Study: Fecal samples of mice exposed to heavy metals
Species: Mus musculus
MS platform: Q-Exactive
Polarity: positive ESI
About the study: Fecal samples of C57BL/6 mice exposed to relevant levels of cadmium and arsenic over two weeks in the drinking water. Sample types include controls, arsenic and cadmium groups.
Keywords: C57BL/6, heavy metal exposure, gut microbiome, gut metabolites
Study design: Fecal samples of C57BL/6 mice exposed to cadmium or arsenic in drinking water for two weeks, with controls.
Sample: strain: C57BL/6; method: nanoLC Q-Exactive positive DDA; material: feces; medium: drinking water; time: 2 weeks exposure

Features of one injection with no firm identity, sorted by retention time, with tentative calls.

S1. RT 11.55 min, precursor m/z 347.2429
273.1491:100 245.1178:96 275.2013:73[C18H27O2+ loss of H8O4] 273.1130:61 81.0707:56[C6H9+] 95.0862:54[C7H11+] 123.0809:42[C8H11O+] 109.0653:38[C7H9O+] 147.1172:38[C11H15+] 133.1016:37[C10H13+]
C18H35O6+; most likely C18H34O6 as [M+H]+. No structure assigned. This scan alone may not settle the call.

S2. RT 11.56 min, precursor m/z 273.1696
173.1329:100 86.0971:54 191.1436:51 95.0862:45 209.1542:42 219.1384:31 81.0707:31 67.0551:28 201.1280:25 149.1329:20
Precursor loses 3 H2O to 219.1384, CH2O2 + H2O to 209.1542. Small ions: 173.1329 C13H17+, 149.1329 C11H17+, 95.0862 C7H11+, 86.0971 C5H12N+, 81.0707 C6H9+, 67.0551 C5H7+. Often a marker: 86.0971 (leucine or isoleucine immonium); isomers are possible. No confident formula. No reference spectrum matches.

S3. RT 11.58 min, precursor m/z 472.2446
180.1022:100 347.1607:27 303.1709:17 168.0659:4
Formula candidates: C25H34N3O6+ (score 0.33, explains 100%). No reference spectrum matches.

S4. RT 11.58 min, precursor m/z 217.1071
173.0812:100[C8H13O4+ loss of C2H4O] 155.0706:97[C8H11O3+ loss of C2H6O2] 111.0445:71[C6H7O2+] 217.1072:60[C10H17O5+ (precursor)] 89.0603:18[C4H9O2+] 69.0708:14[C5H9+] 129.0550:13[C6H9O3+ loss of C4H8O2] 101.0603:13[C5H9O2+] 137.0964:13[C9H13O+ loss of CH4O4] 111.1173:13[C8H15+]
C10H17O5+; most likely C10H16O5 as [M+H]+. No structure assigned.
Structure candidates, most likely first: 30% Lactone G (AA-DEG), O=C1CCCCC(=O)OCCOCCO1 as [M+H]+; 10% bis(2-hydroxyethyl) hexanedioate, O=C(CCCCC(=O)OCCO)OCCO as [M+H-H2O]+; 9% 6-[2-(2-hydroxyethoxy)ethoxy]-6-oxohexanoic acid, O=C(O)CCCCC(=O)OCCOCCO as [M+H-H2O]+; 51% other

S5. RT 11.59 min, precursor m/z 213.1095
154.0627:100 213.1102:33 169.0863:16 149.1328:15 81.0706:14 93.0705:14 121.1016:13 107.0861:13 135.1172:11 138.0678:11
No confident formula. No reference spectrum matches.

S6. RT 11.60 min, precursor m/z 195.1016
195.1018:100[C11H15O3+ (precursor)] 177.0551:60 177.0912:47[C11H13O2+ loss of H2O] 145.0287:23 153.1276:21 149.1327:19 135.0807:18[C9H11O+ loss of C2H4O2] 149.0964:18[C10H13O+ loss of CH2O2] 135.1172:13 125.1328:12
The ion is C11H15O3+.

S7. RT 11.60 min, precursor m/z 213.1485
154.0626:100 149.1327:23[C11H17+ loss of CH2O2 + H2O] 169.0861:20[C9H13O3+ loss of C3H8] 81.0706:16[C6H9+] 107.0860:15[C8H11+] 121.1015:15[C9H13+ loss of C3H8O3] 93.0704:15[C7H9+] 135.1171:15[C10H15+ loss of C2H6O3] 195.1384:12[C12H19O2+ loss of H2O] 177.1276:12[C12H17O+ loss of 2 H2O]
The ion is C12H21O3+.

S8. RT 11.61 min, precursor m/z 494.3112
287.1649:100[C18H23O3+] 245.1540:57[C16H21O2+] 258.1857:53[C17H24NO+] 312.1965:34 277.2169:23[C18H29O2+] 165.0551:18[C9H9O3+] 330.2070:17[C20H28NO3+] 304.1916:16[C18H26NO3+] 109.1017:16[C8H13+] 81.0706:14[C6H9+]
C27H44NO7+; most likely C27H43NO7 as [M+H]+. No structure assigned.

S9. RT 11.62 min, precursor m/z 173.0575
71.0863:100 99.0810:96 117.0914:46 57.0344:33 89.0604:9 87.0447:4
The ion is C9H10NaO2+. Another ion of the same compound would help confirm this. Some main peaks are unassigned, so the spectrum may be mixed.

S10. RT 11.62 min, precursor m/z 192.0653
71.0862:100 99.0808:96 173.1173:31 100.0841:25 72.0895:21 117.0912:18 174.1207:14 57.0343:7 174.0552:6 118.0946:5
Best ion formula, uncertain: C10H10NO3+. This scan alone may not settle the call. Some main peaks are unassigned, so the spectrum may be mixed.

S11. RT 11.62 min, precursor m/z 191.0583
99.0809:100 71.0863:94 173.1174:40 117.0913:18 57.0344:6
Small ions: 99.0809 C6H11O+, 71.0863 C5H11+, 57.0344 C3H5O+. No confident formula. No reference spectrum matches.

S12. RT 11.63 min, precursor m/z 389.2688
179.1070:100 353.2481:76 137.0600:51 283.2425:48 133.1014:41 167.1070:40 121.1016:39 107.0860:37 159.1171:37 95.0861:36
Precursor loses 2 H2O to 353.2481. Small ions: 159.1171 C12H15+, 133.1014 C10H13+, 121.1016 C9H13+, 107.0860 C8H11+, 95.0861 C7H11+. No confident formula. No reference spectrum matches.

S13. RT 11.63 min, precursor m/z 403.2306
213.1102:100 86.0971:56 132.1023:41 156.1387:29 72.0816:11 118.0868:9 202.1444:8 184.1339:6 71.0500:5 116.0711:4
Small ions: 118.0868 C5H12NO2+, 86.0971 C5H12N+, 72.0816 C4H10N+. Often a marker: 86.0971 (leucine or isoleucine immonium); isomers are possible. No confident formula. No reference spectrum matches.

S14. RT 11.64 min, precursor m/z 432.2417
370.0750:100 268.0280:57 414.2316:52[C21H36NO5S+ loss of H2O] 293.2117:37[C18H29O3+] 432.2423:29[C21H38NO6S+ (precursor)] 304.1218:25[C13H22NO5S+] 204.1058:24[C9H18NO2S+] 396.2212:21[C21H34NO4S+ loss of 2 H2O] 240.1056:20[C12H18NO2S+] 258.1162:18[C12H20NO3S+]
C21H38NO6S+; most likely C21H37NO6S as [M+H]+. No structure assigned.

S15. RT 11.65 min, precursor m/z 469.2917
84.0815:100[C5H10N+] 425.3018:95[C23H41N2O5+ loss of CO2] 255.2073:83[C14H27N2O2+] 128.0710:72[C6H10NO2+] 327.2287:63[C17H31N2O4+] 281.1870:54[C15H25N2O3+] 209.2018:42[C13H25N2+] 192.1753:40[C13H22N+] 86.0972:30[C5H12N+] 264.1967:28[C16H26NO2+]
Best ion formula, uncertain: C24H41N2O7+.

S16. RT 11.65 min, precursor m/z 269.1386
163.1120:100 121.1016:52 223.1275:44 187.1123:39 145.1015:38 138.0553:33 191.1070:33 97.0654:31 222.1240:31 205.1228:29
Precursor loses CH2O2 + H2O to 205.1228. Small ions: 145.1015 C11H13+, 121.1016 C9H13+, 97.0654 C6H9O+. No confident formula. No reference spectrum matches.

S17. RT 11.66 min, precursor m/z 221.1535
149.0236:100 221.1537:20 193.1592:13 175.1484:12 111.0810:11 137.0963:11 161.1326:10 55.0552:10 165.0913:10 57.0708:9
The ion is C14H21O2+. Some main peaks are unassigned, so the spectrum may be mixed.

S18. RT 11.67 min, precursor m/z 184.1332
86.0971:100[C5H12N+ loss of C5H6O2] 156.1388:11[C9H18NO+ loss of CO] 109.1017:10[C8H13+ loss of C2H5NO2] 110.1051:10 138.1000:8 166.0953:8 69.0708:7[C5H9+] 107.0860:7[C8H11+ loss of C2H7NO2] 137.0964:6[C9H13O+ loss of CH5NO] 121.1018:6[C9H13+ loss of CH5NO2]
C10H18NO2+; most likely C10H17NO2 as [M+H]+. No structure assigned.

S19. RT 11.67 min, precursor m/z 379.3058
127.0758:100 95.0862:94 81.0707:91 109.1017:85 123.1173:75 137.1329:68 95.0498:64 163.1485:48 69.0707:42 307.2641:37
Formula candidates: C20H43O6+ (score 0.61, explains 92%). Top candidate: [M+H]+ of C20H42O6. Under C20H43O6+: assigned ions: 307.2641 C20H35O2+, 163.1485 C12H19+, 137.1329 C10H17+, 127.0758 C7H11O2+, 123.1173 C9H15+, 109.1017 C8H13+, 95.0862 C7H11+, 95.0498 C6H7O+, 81.0707 C6H9+, 69.0707 C5H9+. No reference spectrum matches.

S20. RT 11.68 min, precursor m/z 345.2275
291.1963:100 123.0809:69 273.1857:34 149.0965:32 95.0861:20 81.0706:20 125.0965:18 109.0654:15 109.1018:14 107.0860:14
Precursor loses 3 H2O to 291.1963. Small ions: 109.1018 C8H13+, 109.0654 C7H9O+, 107.0860 C8H11+, 95.0861 C7H11+, 81.0706 C6H9+. No confident formula. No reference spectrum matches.

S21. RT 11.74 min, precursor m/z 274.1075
274.1079:100[C15H16NO4+ (precursor)] 228.1023:68[C14H14NO2+ loss of CH2O2] 164.0427:53 163.0393:39[C9H7O3+] 120.0813:36[C8H10N+] 211.0760:17[C14H11O2+ loss of CH5NO2] 183.0809:6[C13H11O+ loss of C2H5NO3] 86.0971:5 130.0655:4[C9H8N+] 200.1079:3[C13H14NO+ loss of C2H2O3]
C15H16NO4+; most likely C15H15NO4 as [M+H]+. No structure assigned. Likely class: Carboxylic acids and derivatives. This scan alone may not settle the call.

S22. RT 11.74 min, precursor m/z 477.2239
93.0552:100[C3H9O3+] 132.0448:88[C8H6NO+] 135.1019:76[C6H15O3+] 106.0657:55[C7H8N+] 117.0915:51[C6H13O2+] 75.0449:42[C3H7O2+] 225.1028:38[C14H13N2O+] 81.0706:38[C6H9+] 99.0811:34[C6H11O+] 57.0345:33[C3H5O+]
C24H33N2O8+; most likely C24H32N2O8 as [M+H]+. No structure assigned. Likely class: Benzene and substituted derivatives.

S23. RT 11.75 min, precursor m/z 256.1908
62.0610:100[C2H8NO+] 238.1807:93[C14H24NO2+ loss of H2O] 239.1642:16[C14H23O3+ loss of NH3] 81.0707:15[C6H9+] 93.0706:13[C7H9+] 67.0552:10[C5H7+] 149.1332:10[C11H17+] 107.0862:10[C8H11+] 97.0656:9[C6H9O+] 95.0863:9[C7H11+]
Tentatively the lipid NAE 12:2;O (C14H25NO3, [M+H]+).

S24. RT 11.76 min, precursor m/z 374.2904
238.1806:100 62.0610:91[C2H8NO+] 320.2595:44[C20H34NO2+ loss of 3 H2O] 216.1601:21[C11H22NO3+] 198.1495:21[C11H20NO2+] 137.0602:13[C8H9O2+] 214.1444:12[C11H20NO3+] 81.0707:11[C6H9+] 95.0862:9[C7H11+] 239.1638:9
The ion is C20H40NO5+.

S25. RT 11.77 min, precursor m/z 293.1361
293.1366:100[C14H22NaO5+ (precursor)] 151.1122:23[C10H15O+] 95.0862:20[C7H11+] 123.0810:17[C8H11O+] 275.2013:15 81.0706:13[C6H9+] 93.0705:12[C7H9+] 95.0498:12[C6H7O+] 109.1016:11[C8H13+] 119.0861:11[C9H11+]
C14H22NaO5+; most likely C14H22O5 as [M+Na]+. No structure assigned.

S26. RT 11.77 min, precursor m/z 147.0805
119.0689:100 147.0806:94[C10H11O+ (precursor)] 129.0702:80[C10H9+ loss of H2O] 119.0859:34[C9H11+ loss of CO] 91.0549:26[C7H7+ loss of C3H4O] 118.0657:26 105.0705:21[C8H9+ loss of C2H2O] 84.0815:8 123.9648:8 92.0582:5
The ion is C10H11O+.
Structure candidates for C10H10O [M+H]+, most likely first: 7% 2-Methyl-3-phenyl-2-propenal, CC(C=O)=Cc1ccccc1; 7% 2-Phenyl-2-butenal, CC=C(C=O)c1ccccc1; 86% other

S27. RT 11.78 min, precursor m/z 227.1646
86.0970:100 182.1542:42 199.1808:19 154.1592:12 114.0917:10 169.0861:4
Small ions: 154.1592 C10H20N+. No confident formula. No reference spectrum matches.

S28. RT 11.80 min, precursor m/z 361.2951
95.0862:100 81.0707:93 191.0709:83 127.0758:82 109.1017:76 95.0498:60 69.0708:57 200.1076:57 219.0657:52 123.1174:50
Small ions: 123.1174 C9H15+, 109.1017 C8H13+, 95.0862 C7H11+, 95.0498 C6H7O+, 81.0707 C6H9+, 69.0708 C5H9+. No confident formula. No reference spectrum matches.

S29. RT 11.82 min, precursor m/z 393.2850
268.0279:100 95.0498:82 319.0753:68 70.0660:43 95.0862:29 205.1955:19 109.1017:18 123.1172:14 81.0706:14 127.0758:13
Small ions: 123.1172 C9H15+, 109.1017 C8H13+, 95.0862 C7H11+, 95.0498 C6H7O+, 81.0706 C6H9+, 70.0660 C4H8N+. Often a marker: 70.0660 (proline immonium); isomers are possible. No confident formula. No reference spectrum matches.

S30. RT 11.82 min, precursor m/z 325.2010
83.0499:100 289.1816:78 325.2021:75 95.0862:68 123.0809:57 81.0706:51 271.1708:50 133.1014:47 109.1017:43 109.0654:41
Precursor loses 2 H2O to 289.1816, 3 H2O to 271.1708. Small ions: 133.1014 C10H13+, 109.1017 C8H13+, 109.0654 C7H9O+, 95.0862 C7H11+, 83.0499 C5H7O+, 81.0706 C6H9+. No confident formula. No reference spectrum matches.

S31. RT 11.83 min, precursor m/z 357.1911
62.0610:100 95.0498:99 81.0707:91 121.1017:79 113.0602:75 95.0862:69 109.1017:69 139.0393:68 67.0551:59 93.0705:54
Small ions: 121.1017 C9H13+, 113.0602 C6H9O2+, 109.1017 C8H13+, 95.0862 C7H11+, 95.0498 C6H7O+, 93.0705 C7H9+, 81.0707 C6H9+, 67.0551 C5H7+, 62.0610 C2H8NO+. No confident formula. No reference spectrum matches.

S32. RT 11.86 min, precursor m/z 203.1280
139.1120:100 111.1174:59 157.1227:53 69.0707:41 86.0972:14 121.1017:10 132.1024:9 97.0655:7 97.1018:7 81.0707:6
Precursor loses CH2O2 to 157.1227, CH2O2 + H2O to 139.1120. Small ions: 111.1174 C8H15+, 97.1018 C7H13+, 97.0655 C6H9O+, 86.0972 C5H12N+, 81.0707 C6H9+, 69.0707 C5H9+. No confident formula. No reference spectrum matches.

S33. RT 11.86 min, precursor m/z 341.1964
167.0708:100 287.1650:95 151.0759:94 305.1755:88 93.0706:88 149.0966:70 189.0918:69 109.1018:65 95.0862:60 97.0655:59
Precursor loses 2 H2O to 305.1755, 3 H2O to 287.1650. Small ions: 109.1018 C8H13+, 97.0655 C6H9O+, 95.0862 C7H11+, 93.0706 C7H9+. No confident formula. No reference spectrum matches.

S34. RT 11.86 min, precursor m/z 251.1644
233.1537:100[C15H21O2+ loss of H2O] 233.0813:73 205.1591:72[C14H21O+ loss of CH2O2] 95.0862:56[C7H11+] 109.1018:53[C8H13+] 119.0860:45[C9H11+] 81.0707:44[C6H9+] 189.0915:43[C12H13O2+ loss of C3H10O] 131.0859:42[C10H11+] 187.1486:42[C14H19+ loss of CH2O2 + H2O]
C15H23O3+; most likely C15H22O3 as [M+H]+. No structure assigned.
Structure candidates for C15H22O3 [M+H]+, most likely first: 5% CC(C)=C1CCC2(C)CC3OC3(C(=O)O)CCC12; 4% 14-hydroxy-6,12-muuroloadien-15-oic acid, C=C(CO)C1CCC(C)C2CCC(C(=O)O)=CC12; 3% Dendocarbin A, CC1(C)CCCC2(C)C3C(=CCC12)C(=O)OC3O; 88% other
